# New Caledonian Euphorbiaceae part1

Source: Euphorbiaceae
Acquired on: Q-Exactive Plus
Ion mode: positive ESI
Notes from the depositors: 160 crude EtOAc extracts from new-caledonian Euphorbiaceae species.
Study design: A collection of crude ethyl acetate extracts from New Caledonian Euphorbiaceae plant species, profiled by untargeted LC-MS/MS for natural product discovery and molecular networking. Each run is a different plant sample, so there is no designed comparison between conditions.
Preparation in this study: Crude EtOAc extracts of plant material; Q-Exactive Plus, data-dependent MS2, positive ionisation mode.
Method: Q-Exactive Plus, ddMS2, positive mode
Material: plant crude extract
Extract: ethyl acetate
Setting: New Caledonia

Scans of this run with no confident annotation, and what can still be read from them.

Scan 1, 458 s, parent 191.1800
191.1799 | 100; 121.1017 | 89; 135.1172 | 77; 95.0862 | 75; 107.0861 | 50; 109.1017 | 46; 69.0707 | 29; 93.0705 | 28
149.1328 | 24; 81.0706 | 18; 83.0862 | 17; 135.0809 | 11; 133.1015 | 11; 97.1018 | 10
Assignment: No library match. No confident formula. By mass alone: 149.1328 C11H17+, 109.1017 C8H13+, 107.0861 C8H11+, 97.1018 C7H13+, 95.0862 C7H11+, 93.0705 C7H9+, 83.0862 C6H11+, 81.0706 C6H9+, 69.0707 C5H9+.

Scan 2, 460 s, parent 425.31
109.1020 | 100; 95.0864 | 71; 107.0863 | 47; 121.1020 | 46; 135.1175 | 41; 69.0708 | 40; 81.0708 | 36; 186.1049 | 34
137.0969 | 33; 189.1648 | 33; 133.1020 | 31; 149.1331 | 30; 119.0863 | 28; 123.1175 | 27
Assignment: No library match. No confident formula. By mass alone: 149.1331 C11H17+, 137.0969 C9H13O+, 119.0863 C9H11+, 109.1020 C8H13+, 107.0863 C8H11+, 95.0864 C7H11+, 81.0708 C6H9+, 69.0708 C5H9+.

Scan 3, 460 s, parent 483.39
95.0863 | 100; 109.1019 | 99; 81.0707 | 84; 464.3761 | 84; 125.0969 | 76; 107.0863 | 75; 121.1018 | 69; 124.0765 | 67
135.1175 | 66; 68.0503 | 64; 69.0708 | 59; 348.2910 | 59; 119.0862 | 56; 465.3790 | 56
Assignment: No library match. No confident formula. By mass alone: 125.0969 C8H13O+, 124.0765 C7H10NO+, 119.0862 C9H11+, 109.1019 C8H13+, 107.0863 C8H11+, 95.0863 C7H11+, 81.0707 C6H9+, 69.0708 C5H9+, 68.0503 C4H6N+.

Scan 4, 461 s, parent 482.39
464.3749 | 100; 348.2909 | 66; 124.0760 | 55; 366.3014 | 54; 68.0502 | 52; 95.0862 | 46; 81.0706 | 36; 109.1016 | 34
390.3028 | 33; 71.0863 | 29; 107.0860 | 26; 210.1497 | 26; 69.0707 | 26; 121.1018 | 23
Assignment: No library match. No confident formula. By mass alone: 124.0760 C7H10NO+, 109.1016 C8H13+, 107.0860 C8H11+, 95.0862 C7H11+, 81.0706 C6H9+, 71.0863 C5H11+, 69.0707 C5H9+, 68.0502 C4H6N+.

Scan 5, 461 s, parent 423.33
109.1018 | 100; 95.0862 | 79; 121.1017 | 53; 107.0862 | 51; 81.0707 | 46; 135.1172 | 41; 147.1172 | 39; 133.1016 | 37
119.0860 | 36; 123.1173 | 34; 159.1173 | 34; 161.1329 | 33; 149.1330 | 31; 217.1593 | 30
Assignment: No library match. No confident formula. By mass alone: 161.1329 C12H17+, 159.1173 C12H15+, 149.1330 C11H17+, 119.0860 C9H11+, 109.1018 C8H13+, 107.0862 C8H11+, 95.0862 C7H11+, 81.0707 C6H9+.

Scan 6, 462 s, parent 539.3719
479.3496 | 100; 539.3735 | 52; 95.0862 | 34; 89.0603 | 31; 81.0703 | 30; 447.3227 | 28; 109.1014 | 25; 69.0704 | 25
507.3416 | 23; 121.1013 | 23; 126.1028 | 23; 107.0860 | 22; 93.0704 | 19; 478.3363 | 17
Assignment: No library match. No confident formula. By mass alone: 109.1014 C8H13+, 107.0860 C8H11+, 95.0862 C7H11+, 93.0704 C7H9+, 89.0603 C4H9O2+, 81.0703 C6H9+, 69.0704 C5H9+.

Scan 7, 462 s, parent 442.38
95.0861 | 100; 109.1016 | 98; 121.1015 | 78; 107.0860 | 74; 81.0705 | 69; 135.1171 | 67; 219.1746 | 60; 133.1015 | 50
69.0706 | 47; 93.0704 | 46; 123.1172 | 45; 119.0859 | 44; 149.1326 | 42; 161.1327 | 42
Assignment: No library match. No confident formula. By mass alone: 161.1327 C12H17+, 149.1326 C11H17+, 119.0859 C9H11+, 109.1016 C8H13+, 107.0860 C8H11+, 95.0861 C7H11+, 93.0704 C7H9+, 81.0705 C6H9+, 69.0706 C5H9+.

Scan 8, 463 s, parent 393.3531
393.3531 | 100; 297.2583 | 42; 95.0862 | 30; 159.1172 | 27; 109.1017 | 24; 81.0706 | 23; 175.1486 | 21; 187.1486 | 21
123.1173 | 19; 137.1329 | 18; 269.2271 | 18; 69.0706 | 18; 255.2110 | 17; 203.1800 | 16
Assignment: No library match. No confident formula. By mass alone: 159.1172 C12H15+, 137.1329 C10H17+, 109.1017 C8H13+, 95.0862 C7H11+, 81.0706 C6H9+, 69.0706 C5H9+.

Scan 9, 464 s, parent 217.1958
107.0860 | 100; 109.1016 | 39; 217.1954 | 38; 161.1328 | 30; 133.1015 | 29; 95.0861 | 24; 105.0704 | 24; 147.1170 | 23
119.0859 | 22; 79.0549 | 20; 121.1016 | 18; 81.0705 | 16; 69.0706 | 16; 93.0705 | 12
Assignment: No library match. No confident formula. By mass alone: 161.1328 C12H17+, 119.0859 C9H11+, 109.1016 C8H13+, 107.0860 C8H11+, 105.0704 C8H9+, 95.0861 C7H11+, 93.0705 C7H9+, 81.0705 C6H9+, 79.0549 C6H7+, 69.0706 C5H9+.

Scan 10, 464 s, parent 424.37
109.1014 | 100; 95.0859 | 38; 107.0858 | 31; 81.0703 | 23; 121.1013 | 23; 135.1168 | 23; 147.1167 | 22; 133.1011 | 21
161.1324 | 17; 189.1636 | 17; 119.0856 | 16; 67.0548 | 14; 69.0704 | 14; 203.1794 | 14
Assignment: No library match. No confident formula. By mass alone: 161.1324 C12H17+, 119.0856 C9H11+, 109.1014 C8H13+, 107.0858 C8H11+, 95.0859 C7H11+, 81.0703 C6H9+, 69.0704 C5H9+, 67.0548 C5H7+.

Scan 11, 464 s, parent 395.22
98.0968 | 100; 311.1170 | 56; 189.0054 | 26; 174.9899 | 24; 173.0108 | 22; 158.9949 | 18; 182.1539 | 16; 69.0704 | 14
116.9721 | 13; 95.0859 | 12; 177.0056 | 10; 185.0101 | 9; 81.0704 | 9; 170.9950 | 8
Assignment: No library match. No confident formula. By mass alone: 98.0968 C6H12N+, 95.0859 C7H11+, 81.0704 C6H9+, 69.0704 C5H9+.

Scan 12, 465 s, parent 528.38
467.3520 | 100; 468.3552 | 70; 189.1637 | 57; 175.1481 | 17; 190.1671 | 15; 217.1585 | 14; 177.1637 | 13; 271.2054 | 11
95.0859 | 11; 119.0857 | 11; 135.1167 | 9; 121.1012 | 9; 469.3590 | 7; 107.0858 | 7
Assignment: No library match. No confident formula. By mass alone: 119.0857 C9H11+, 107.0858 C8H11+, 95.0859 C7H11+.

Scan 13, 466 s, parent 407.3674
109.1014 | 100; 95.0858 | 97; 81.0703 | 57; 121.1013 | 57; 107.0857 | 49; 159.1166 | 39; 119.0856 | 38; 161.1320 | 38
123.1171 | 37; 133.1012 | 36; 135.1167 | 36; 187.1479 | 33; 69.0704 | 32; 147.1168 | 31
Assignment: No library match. No confident formula. By mass alone: 161.1320 C12H17+, 159.1166 C12H15+, 119.0856 C9H11+, 109.1014 C8H13+, 107.0857 C8H11+, 95.0858 C7H11+, 81.0703 C6H9+, 69.0704 C5H9+.

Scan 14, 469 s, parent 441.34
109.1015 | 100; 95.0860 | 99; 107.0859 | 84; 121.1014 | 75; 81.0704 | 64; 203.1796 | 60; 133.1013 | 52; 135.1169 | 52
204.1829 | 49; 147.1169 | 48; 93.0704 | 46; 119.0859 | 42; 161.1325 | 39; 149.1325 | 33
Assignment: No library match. No confident formula. By mass alone: 161.1325 C12H17+, 149.1325 C11H17+, 119.0859 C9H11+, 109.1015 C8H13+, 107.0859 C8H11+, 95.0860 C7H11+, 93.0704 C7H9+, 81.0704 C6H9+.

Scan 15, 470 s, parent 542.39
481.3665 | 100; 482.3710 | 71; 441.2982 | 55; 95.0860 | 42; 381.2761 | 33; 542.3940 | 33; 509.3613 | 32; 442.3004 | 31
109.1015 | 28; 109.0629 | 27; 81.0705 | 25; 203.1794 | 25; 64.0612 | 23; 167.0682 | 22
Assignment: C32H54NaO5+; most likely C32H54O5 as [M+Na]+. No structure assigned. The selected precursor is its M+1 isotope peak.
